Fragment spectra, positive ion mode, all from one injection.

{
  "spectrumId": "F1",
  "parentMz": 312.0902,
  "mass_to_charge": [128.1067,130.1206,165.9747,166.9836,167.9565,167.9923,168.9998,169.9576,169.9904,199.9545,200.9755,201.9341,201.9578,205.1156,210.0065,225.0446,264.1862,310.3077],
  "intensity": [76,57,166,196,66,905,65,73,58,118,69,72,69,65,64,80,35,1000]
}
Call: Ion formula C15H22NS3+; adduct and structure open. A better scan would help confirm this. Much of the strong signal is not assigned to this ion. tR 8.2 min.

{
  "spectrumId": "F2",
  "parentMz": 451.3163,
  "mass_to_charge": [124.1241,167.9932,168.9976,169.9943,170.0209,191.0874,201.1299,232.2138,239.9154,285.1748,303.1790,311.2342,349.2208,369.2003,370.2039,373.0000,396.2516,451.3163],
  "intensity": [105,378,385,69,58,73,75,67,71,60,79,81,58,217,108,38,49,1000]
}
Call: Ion formula C28H44NaO3+; adduct and structure open. This ion alone may not settle the call. tR 8.2 min.

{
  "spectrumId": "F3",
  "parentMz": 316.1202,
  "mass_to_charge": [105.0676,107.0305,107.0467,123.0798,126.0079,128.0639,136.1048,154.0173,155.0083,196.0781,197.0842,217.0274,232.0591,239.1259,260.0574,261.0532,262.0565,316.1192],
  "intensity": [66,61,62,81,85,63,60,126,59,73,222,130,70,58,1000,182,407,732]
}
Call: [M+H]+ of C17H18ClN3O; best candidate, uncertain: Bumetrizole, Cc1cc(-n2nc3ccc(Cl)cc3n2)c(O)c(C(C)(C)C)c1. tR 8.2 min.
Candidates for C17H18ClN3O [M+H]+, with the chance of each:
- Bumetrizole, Cc1cc(-n2nc3ccc(Cl)cc3n2)c(O)c(C(C)(C)C)c1: 61%
- none of these: 39%
Peak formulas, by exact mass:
- 123.0798: C8H11O+
- 154.0173: C6H5ClN3+
- 197.0842: C10H14ClN2+
- 260.0574: C13H11ClN3O+
- 316.1192: C17H19ClN3O+ precursor

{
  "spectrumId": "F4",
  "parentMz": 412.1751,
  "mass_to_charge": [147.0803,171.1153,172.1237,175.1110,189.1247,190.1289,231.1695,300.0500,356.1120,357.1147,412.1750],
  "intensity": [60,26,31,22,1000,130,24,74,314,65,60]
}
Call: Likely metal adduct ion. tR 8.2 min.

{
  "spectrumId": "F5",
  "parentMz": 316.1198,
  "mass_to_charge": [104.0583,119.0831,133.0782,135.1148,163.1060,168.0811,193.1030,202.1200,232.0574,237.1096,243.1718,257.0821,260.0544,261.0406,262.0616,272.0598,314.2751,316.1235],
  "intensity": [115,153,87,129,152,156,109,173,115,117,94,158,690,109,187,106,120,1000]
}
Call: Ion formula C17H19ClN3O+; adduct and structure open. A better scan would help confirm this. Much of the strong signal is not assigned to this ion. tR 8.3 min.

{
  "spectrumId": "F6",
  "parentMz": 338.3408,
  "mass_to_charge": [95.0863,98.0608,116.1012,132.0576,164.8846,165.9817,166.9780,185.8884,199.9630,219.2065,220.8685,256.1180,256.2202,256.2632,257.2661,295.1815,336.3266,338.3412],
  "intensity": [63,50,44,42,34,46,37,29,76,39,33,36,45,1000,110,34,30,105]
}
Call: [M+H]+ of C22H43NO; probably N-cyclohexylhexadecanamide, CCCCCCCCCCCCCCCC(=O)NC1CCCCC1 or a near isomer. A better scan would help confirm this. tR 8.3 min.
Candidates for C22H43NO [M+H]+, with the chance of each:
- N-cyclohexylhexadecanamide, CCCCCCCCCCCCCCCC(=O)NC1CCCCC1: 70%
- none of these: 30%
Peak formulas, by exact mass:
- 95.0863: C7H11+
- 98.0608: C5H8NO+
- 256.2632: C16H34NO+
- 338.3412: C22H44NO+ precursor

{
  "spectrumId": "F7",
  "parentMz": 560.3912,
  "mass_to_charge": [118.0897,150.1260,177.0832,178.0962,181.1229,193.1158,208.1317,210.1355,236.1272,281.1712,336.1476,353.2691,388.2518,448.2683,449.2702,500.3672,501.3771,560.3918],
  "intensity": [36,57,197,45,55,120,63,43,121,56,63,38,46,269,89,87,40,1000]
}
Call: C31H55NNaO6+; most likely C31H55NO6 as [M+Na]+. No structure assigned. A better scan would help confirm this. tR 8.3 min.
Peak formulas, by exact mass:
- 150.1260: C8H17NNa+
- 181.1229: C11H17O2+
- 281.1712: C14H26NaO4+
- 353.2691: C21H37O4+
- 448.2683: C23H39NNaO6+
- 500.3672: C29H51NNaO4+

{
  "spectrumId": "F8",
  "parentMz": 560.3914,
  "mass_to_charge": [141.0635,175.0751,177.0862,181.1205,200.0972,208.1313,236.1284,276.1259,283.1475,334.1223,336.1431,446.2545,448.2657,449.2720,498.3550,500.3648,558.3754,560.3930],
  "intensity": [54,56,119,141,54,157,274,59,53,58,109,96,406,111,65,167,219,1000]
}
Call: C31H55NNaO6+; most likely C31H55NO6 as [M+Na]+. No structure assigned. A better scan would help confirm this. tR 8.3 min.
Peak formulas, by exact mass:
- 175.0751: C11H11O2+
- 181.1205: C9H18NaO2+
- 236.1284: C13H18NO3+
- 336.1431: C15H23NNaO6+
- 446.2545: C23H37NNaO6+
- 448.2657: C23H39NNaO6+
- 560.3930: C31H55NNaO6+ precursor

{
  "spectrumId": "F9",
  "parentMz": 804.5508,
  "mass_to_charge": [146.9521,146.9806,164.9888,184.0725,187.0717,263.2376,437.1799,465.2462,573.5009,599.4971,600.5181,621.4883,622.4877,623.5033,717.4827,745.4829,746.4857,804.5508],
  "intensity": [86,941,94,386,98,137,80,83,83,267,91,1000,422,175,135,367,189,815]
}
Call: A weak lead: PC 36:4, C44H80NO8P, [M+Na]+. tR 8.4 min.
Peak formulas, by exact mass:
- 146.9806: C2H5NaO4P+
- 263.2376: C18H31O+
- 745.4829: C41H71NaO8P+
- 804.5508: C44H80NNaO8P+ precursor

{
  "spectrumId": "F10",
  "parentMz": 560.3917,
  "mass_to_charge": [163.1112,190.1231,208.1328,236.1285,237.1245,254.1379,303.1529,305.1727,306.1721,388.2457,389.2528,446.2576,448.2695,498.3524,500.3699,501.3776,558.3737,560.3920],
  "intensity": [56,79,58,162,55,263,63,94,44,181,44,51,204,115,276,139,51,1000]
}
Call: C31H55NNaO6+; most likely C31H55NO6 as [M+Na]+. No structure assigned. tR 8.4 min.
Peak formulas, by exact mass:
- 163.1112: C11H15O+
- 190.1231: C12H16NO+
- 208.1328: C12H18NO2+
- 236.1285: C13H18NO3+
- 306.1721: C17H24NO4+
- 388.2457: C21H35NNaO4+
- 448.2695: C23H39NNaO6+
- 498.3524: C29H49NNaO4+
- 500.3699: C29H51NNaO4+
- 560.3920: C31H55NNaO6+ precursor

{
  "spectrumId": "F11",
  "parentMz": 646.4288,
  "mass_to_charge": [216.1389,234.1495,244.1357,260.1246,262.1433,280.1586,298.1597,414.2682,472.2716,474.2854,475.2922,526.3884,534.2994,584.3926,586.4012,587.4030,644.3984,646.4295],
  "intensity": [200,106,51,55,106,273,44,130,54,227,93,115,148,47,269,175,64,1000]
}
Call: Best ion formula, uncertain: C35H61NNaO8+. tR 8.4 min.
Peak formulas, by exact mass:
- 216.1389: C14H18NO+
- 234.1495: C14H20NO2+
- 260.1246: C13H19NNaO3+
- 474.2854: C25H41NNaO6+
- 534.2994: C27H45NNaO8+
- 646.4295: C35H61NNaO8+ precursor

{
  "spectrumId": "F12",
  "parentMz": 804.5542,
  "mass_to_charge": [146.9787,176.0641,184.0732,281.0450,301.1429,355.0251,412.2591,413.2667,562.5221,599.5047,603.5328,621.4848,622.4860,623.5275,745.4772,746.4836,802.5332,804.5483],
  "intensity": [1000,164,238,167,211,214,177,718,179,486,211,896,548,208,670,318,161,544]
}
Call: Best ion formula, uncertain: C46H79NO8P+. Likely class: Glycerophospholipids. tR 8.6 min.
Peak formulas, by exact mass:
- 184.0732: C5H15NO4P+
- 281.0450: C16H9O5+
- 412.2591: C22H39NO4P+
- 562.5221: C36H68NO3+
- 599.5047: C39H67O4+
- 603.5328: C39H71O4+
- 622.4860: C40H64NO4+
- 745.4772: C43H70O8P+
- 804.5483: C46H79NO8P+ precursor

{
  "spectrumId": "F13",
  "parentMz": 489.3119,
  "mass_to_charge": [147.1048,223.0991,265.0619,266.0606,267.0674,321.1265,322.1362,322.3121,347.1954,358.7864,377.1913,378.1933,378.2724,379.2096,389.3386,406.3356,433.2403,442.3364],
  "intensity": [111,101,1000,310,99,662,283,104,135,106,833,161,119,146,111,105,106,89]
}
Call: Ion formula C29H46O4P+; adduct and structure open. A better scan would help confirm this. tR 8.6 min.

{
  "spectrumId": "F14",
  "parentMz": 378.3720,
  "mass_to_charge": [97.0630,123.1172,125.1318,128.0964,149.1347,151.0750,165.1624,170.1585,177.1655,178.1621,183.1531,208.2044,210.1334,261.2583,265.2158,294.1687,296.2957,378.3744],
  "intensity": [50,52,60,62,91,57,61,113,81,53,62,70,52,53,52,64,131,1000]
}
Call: Best ion formula, uncertain: C25H48NO+. tR 8.7 min.

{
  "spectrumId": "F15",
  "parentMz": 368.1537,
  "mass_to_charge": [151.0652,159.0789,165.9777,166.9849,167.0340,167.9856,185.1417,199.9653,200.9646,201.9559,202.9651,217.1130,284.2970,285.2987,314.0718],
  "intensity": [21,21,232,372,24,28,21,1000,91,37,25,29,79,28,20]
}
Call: Best ion formula, uncertain: C19H30NS3+. Much of the strong signal is not assigned to this ion. tR 8.7 min.

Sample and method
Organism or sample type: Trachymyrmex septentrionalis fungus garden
MS platform: maXis
Study design: Fungus garden extracts from Trachymyrmex septentrionalis ant colonies were profiled by LC-MS/MS to test an ion identity networking workflow. The design is observational across colonies, with methanol blanks and a standard mix.
Preparation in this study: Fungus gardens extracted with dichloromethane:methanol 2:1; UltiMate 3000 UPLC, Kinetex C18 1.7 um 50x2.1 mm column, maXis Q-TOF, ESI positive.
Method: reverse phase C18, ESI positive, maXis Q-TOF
Latitude and longitude as deposited: 33.08 N, 81.77 W
Material: fungus garden
Extract: dichloromethane-methanol 2:1
Data set: IIN - Fungus-growing T. septentrionalis Gardens Extracts LC-MS/MS
